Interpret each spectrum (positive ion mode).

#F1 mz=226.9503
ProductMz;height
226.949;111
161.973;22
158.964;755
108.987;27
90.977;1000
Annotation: Probably not a sample metabolite as such: salt cluster ion, C3HO4F3Na3+. This scan alone may not settle the call. Confidence 0.94. Observed at 872 s.

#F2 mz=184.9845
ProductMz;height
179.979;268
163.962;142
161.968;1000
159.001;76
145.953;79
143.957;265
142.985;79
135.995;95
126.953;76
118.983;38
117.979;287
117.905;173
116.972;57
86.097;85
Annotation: Reads as inorganic or metal-containing ion. Confidence 0.80. Observed at 815 s.

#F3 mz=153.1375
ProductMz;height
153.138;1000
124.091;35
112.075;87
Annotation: Ion formula probably C9H17N2+. This scan alone may not settle the call. Observed at 864 s.

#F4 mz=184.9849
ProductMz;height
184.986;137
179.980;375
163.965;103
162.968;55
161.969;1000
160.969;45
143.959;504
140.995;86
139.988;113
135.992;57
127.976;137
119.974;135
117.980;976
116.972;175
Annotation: Reads as inorganic or metal-containing ion. Confidence 0.80. Observed at 882 s.

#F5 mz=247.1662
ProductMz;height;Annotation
247.167;256;precursor
223.002;63;
207.147;74;
200.152;78;
196.871;104;
176.979;67;
170.097;89;
165.961;63;
164.091;70;
163.879;74;
144.078;93;
125.089;200;
124.086;1000;C6H10N3+
80.949;278;
Annotation: Ion formula probably C12H19N6+. This scan alone may not settle the call. Confidence 0.90. Observed at 810 s.

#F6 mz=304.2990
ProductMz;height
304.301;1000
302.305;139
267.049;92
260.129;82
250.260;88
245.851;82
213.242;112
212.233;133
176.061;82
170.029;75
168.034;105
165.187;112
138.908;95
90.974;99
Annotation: Ion formula probably C21H38N+. This scan alone may not settle the call. Observed at 843 s.

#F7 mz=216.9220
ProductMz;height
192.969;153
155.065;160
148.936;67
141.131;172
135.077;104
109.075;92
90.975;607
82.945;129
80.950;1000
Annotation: Reads as inorganic or metal-containing ion. Confidence 0.80. Observed at 849 s.

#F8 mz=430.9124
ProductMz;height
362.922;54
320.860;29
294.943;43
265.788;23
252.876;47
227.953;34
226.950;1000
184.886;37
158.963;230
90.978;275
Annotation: Reads as inorganic or metal-containing ion. Confidence 0.80. Observed at 876 s.

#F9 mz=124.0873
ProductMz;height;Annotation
124.088;1000;precursor
106.031;14;
84.045;13;
82.064;22;C5H8N+ (loss of CH2N2)
78.034;17;C5H4N+ (loss of CH6N2)
Annotation: Ion C6H10N3+, likely [M+H]+ of C6H9N3; structure open. Confidence 0.83. Observed at 843 s.
Ranked candidates for C6H9N3 [M+H]+: 2-amino-4,6-dimethylpyrimidine, Cc1cc(C)nc(N)n1 (30%) | 2H-pyridin-1-ylmethylidenehydrazine, NN=CN1C=CC=CC1 (13%) | 7-methyl-5H-1,3-diazepin-2-amine, CC1=CCC=NC(N)=N1 (5%) | other (52%)

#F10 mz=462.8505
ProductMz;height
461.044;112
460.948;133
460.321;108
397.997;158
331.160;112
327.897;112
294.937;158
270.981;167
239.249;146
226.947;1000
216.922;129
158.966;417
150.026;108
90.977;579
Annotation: Reads as inorganic or metal-containing ion. This scan alone may not settle the call. Confidence 0.66. Observed at 862 s.

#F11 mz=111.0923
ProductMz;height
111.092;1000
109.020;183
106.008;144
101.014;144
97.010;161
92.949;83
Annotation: Ion formula probably C6H11N2+. This scan alone may not settle the call. Observed at 828 s.

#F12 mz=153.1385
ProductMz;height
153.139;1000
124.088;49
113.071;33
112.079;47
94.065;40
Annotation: Ion formula probably C9H17N2+. This scan alone may not settle the call. Observed at 833 s.

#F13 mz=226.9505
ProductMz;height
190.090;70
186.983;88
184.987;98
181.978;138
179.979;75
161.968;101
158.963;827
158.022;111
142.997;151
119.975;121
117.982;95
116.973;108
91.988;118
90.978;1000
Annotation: Reads as inorganic or metal-containing ion. Confidence 0.80. Observed at 817 s.

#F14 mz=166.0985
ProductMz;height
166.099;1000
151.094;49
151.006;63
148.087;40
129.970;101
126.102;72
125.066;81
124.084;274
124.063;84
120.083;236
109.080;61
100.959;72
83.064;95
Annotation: Ion formula C8H12N3O+; adduct and structure open. This scan alone may not settle the call. Observed at 837 s.

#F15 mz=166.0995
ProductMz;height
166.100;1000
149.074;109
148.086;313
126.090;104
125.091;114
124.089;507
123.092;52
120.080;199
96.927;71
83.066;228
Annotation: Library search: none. Formula: undetermined. Precursor loses C2H2O to 124.089. Small ions: 123.092 C7H11N2+. Observed at 869 s.

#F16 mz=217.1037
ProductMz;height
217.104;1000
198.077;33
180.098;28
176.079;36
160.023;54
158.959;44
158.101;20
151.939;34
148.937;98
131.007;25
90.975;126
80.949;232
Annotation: Reads as inorganic or metal-containing ion. This scan alone may not settle the call. Confidence 0.78. Observed at 813 s.

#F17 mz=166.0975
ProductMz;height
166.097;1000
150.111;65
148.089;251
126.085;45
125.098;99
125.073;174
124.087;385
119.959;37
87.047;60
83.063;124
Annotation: Ion formula probably C8H12N3O+. This scan alone may not settle the call. Observed at 872 s.

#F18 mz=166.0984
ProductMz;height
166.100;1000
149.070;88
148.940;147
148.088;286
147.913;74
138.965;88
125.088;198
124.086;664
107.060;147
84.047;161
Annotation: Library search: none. Tentative formulas, best first: C8H12N3O+ (score 0.87, explains 53%). The first would be C8H11N3O as [M+H]+. Under C8H12N3O+: fragment formulas: 149.070 C8H9N2O+, 148.088 C8H10N3+, 124.086 C6H10N3+, 107.060 C6H7N2+. Precursor loses H2O to 148.088. Observed at 801 s.

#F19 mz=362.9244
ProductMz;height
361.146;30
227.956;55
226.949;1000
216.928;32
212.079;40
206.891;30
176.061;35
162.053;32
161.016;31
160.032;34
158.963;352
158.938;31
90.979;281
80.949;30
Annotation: Reads as inorganic or metal-containing ion. Confidence 0.80. Observed at 869 s.

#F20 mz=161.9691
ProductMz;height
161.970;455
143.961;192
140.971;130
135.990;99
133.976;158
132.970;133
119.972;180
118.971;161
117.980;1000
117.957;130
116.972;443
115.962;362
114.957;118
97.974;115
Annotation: Reads as inorganic or metal-containing ion. Confidence 0.80. Observed at 882 s.

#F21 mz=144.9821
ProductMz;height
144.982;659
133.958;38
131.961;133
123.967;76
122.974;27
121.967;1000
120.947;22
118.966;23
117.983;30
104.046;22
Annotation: Reads as inorganic or metal-containing ion. Confidence 0.80. Observed at 873 s.

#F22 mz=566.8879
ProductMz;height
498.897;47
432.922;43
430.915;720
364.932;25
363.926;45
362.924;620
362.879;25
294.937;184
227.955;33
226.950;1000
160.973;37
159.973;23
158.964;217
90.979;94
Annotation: Reads as inorganic or metal-containing ion. Confidence 0.80. Observed at 877 s.

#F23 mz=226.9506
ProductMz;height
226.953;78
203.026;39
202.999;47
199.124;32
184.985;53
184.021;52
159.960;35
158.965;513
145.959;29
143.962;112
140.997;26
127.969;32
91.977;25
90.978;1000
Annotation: Probably not a sample metabolite as such: salt cluster ion, C3HO4F3Na3+. Confidence 0.97. Observed at 850 s.

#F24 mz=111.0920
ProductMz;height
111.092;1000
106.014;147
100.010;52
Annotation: Ion formula C6H11N2+; adduct and structure open. Observed at 878 s.

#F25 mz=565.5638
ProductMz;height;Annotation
565.569;1000;precursor
328.339;79;
327.335;248;C20H43N2O+
311.313;125;
310.306;571;
309.331;74;
299.306;136;C18H39N2O+
283.279;88;
282.316;148;C19H40N+
282.278;704;C18H36NO+
281.292;147;C18H37N2+
184.887;65;
158.964;107;
90.984;52;
Annotation: Ion formula probably C36H73N2O2+. Confidence 0.57. Observed at 808 s.
Ranked candidates for C36H72N2O2 [M+H]+: N-[2-(hexadecanoylamino)ethyl]octadecanamide, CCCCCCCCCCCCCCCCCC(=O)NCCNC(=O)CCCCCCCCCCCCCCC (20%) | N-[4-(hexadecanoylamino)butyl]hexadecanamide, CCCCCCCCCCCCCCCC(=O)NCCCCNC(=O)CCCCCCCCCCCCCCC (11%) | other (69%)

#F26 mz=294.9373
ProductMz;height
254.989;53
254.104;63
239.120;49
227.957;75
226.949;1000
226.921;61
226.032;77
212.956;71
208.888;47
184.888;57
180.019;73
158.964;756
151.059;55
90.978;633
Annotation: Reads as inorganic or metal-containing ion. Confidence 0.80. Observed at 868 s.

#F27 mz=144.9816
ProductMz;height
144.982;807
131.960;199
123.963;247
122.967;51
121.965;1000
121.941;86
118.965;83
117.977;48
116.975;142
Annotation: Reads as inorganic or metal-containing ion. Confidence 0.80. Observed at 805 s.

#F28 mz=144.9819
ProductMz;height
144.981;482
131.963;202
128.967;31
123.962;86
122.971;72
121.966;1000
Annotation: Reads as inorganic or metal-containing ion. Confidence 0.80. Observed at 838 s.

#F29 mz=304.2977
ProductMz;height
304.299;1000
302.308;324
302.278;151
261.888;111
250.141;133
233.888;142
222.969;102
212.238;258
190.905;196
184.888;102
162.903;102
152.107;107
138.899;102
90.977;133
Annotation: Ion formula probably C21H38N+. This scan alone may not settle the call. Observed at 813 s.

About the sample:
Acquired on: maXis
Run details: run type: blank
Dataset: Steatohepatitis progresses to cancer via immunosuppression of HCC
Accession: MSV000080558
